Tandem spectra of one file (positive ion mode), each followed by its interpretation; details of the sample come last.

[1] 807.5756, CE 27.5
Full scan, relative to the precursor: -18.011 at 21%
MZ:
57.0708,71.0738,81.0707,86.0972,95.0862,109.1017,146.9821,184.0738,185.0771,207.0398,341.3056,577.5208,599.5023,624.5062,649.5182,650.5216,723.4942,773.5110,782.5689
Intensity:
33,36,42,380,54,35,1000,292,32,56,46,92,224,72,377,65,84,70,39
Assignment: Reads as multiply charged ion. This ion alone may not settle the call. Eluted at 673 s.

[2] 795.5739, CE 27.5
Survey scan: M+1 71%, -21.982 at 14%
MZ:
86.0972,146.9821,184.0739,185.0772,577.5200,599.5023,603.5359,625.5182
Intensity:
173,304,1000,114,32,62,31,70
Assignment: Best ion formula, uncertain: C45H81NO8P+. Eluted at 688 s.

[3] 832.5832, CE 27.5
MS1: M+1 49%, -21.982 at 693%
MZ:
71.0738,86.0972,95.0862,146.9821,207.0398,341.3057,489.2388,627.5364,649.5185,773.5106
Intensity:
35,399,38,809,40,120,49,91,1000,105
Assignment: Losses from the precursor: C3H9N to 773.5106. Likely formula C46H84NO8P ([M+Na]+, ion C46H84NNaO8P+). Eluted at 680 s.

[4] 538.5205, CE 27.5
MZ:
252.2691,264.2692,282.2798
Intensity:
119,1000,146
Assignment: Probably Cer 34:1;O2, C34H67NO3, as [M+H]+. The spectrum may be mixed. Eluted at 681 s.

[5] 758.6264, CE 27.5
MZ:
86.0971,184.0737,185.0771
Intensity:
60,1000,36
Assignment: [M+H]+ of SM 38:2;O2, C43H85N2O6P. The selected precursor is its M+1 isotope peak. The spectrum may be mixed. Eluted at 687 s.

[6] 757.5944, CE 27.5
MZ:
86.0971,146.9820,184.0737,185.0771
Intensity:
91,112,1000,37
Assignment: Best ion formula, uncertain: C43H83NO7P+. The spectrum may be mixed. Eluted at 687 s.

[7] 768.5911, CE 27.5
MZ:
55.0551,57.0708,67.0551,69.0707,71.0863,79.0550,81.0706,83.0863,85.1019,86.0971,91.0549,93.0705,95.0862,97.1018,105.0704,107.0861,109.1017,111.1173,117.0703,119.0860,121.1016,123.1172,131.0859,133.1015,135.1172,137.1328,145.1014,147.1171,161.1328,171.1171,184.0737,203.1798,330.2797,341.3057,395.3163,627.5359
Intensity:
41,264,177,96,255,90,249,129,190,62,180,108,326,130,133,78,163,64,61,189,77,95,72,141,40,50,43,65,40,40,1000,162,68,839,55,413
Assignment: Ion formula C44H83NO7P+; adduct and structure open. Likely class: Glycerophospholipids. This scan alone may not settle the call. The spectrum may be mixed. Eluted at 690 s.

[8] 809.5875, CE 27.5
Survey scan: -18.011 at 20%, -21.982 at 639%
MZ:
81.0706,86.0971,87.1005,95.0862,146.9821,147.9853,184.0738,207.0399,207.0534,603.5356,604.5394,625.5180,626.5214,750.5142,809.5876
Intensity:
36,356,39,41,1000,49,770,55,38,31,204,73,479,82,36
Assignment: A weak lead: PC 36:2, C44H84NO8P, [M+Na]+. The selected precursor is its M+1 isotope peak. Eluted at 683 s.

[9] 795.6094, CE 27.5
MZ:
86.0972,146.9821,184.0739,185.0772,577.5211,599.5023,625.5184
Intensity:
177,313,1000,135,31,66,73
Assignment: Probably PC O-38:5, C46H84NO7P, as [M+H]+. The selected precursor is its M+1 isotope peak. The spectrum may be mixed. Eluted at 689 s.

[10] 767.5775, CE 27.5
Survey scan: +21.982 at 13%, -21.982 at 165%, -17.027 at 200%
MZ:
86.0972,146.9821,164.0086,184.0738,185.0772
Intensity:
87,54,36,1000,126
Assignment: Ion formula C44H81NO7P+; adduct and structure open. The selected precursor is its M+1 isotope peak. Eluted at 681 s.

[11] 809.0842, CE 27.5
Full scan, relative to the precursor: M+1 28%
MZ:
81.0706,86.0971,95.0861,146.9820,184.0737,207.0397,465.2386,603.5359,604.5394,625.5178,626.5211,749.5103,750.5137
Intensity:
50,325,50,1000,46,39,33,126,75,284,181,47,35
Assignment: Low-mass fragments fit 95.0861 C7H11+, 86.0971 C5H12N+, 81.0706 C6H9+. Formula: undetermined. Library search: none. Eluted at 689 s.

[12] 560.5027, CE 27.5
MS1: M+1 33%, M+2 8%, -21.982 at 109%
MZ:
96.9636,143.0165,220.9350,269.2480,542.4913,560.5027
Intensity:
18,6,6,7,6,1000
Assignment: Ion formula C34H67NNaO3+; adduct and structure open. This ion alone may not settle the call. Eluted at 681 s.

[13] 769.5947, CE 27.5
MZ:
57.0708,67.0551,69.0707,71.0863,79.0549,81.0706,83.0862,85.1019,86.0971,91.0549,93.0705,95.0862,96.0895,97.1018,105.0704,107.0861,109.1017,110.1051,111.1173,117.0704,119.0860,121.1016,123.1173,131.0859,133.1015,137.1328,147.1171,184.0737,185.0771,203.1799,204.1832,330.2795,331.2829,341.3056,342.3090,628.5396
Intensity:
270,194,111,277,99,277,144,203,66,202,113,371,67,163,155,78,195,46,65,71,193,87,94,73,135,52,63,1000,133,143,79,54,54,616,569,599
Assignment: Probably PC O-36:4, C44H82NO7P, as [M+H]+. The selected precursor is its M+1 isotope peak. The spectrum may be mixed. Eluted at 691 s.

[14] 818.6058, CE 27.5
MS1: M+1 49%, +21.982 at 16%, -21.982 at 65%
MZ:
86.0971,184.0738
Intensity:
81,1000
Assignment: Likely formula C48H84NO7P ([M+H]+, ion C48H85NO7P+). Eluted at 689 s.

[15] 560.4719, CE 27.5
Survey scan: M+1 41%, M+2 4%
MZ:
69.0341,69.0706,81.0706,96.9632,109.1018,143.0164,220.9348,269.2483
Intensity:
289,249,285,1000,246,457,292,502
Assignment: Low-mass fragments fit 81.0706 C6H9+, 69.0706 C5H9+, 69.0341 C4H5O+. Formula: undetermined. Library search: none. Eluted at 678 s.

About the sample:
Source: Homo sapiens
MS platform: Thermo Q Exactive Orbitrap
Preparation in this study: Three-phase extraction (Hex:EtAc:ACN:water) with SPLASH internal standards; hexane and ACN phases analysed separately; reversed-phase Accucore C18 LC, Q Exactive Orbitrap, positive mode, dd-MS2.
Sample metadata: extract: acetonitrile phase (polar lipids); material: adipose tissue; clinical group: healthy; sample source: Abdominal WAT; extraction phase: ACN
Project: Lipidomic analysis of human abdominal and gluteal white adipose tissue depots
